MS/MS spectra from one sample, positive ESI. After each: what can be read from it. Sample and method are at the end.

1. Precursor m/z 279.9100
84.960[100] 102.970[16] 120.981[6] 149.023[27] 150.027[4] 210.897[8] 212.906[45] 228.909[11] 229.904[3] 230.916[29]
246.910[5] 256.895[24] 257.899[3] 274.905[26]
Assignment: Reads as inorganic or metal-containing ion. Estimated probability 0.80. tR 6.0 min.

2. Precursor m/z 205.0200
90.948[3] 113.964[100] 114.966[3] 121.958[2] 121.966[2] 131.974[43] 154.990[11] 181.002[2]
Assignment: Reads as inorganic or metal-containing ion. Estimated probability 0.80. tR 6.0 min.

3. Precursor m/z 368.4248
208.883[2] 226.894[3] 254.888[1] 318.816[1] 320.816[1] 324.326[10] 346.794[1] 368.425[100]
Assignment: Best ion formula, uncertain: C25H54N+. tR 6.0 min.

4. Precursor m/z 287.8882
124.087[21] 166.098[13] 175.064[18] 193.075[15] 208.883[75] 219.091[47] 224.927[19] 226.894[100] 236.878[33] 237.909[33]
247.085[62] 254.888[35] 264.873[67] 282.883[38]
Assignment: Reads as inorganic or metal-containing ion. This scan alone may not settle the call. Estimated probability 0.78. tR 6.1 min.

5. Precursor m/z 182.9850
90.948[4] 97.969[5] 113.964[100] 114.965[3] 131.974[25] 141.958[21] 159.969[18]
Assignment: Reads as inorganic or metal-containing ion. Estimated probability 0.80. tR 6.0 min.

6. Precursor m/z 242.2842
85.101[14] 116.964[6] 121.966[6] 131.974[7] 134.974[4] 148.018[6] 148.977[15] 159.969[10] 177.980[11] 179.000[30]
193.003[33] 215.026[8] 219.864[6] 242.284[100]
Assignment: Best ion formula, uncertain: C16H36N+. tR 6.1 min.

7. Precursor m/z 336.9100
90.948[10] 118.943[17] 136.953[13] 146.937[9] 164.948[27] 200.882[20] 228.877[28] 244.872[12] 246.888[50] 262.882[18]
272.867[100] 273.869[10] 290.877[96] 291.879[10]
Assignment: Reads as inorganic or metal-containing ion. Estimated probability 0.80. tR 6.0 min.

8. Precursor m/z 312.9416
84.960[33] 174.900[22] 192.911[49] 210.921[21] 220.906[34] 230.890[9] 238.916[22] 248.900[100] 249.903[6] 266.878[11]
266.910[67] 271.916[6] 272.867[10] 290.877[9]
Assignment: Reads as inorganic or metal-containing ion. Estimated probability 0.80. tR 6.0 min.

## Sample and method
MS platform: Q Exactive
Run type: blank
Title: ONR RatStudy
Tags: Sleep Deprivation
